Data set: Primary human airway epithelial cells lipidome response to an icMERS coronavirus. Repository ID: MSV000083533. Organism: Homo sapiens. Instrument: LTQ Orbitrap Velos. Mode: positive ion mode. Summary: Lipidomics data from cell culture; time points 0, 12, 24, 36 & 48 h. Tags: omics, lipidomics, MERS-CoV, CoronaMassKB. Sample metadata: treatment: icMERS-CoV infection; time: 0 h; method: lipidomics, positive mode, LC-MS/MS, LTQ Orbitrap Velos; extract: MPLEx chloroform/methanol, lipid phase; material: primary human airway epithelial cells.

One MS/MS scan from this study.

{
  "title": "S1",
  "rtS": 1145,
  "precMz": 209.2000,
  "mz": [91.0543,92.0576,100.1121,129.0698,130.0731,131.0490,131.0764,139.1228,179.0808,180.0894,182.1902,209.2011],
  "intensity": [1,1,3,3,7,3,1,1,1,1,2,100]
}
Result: Ion formula probably C13H25N2+. The call may need more than this one scan.
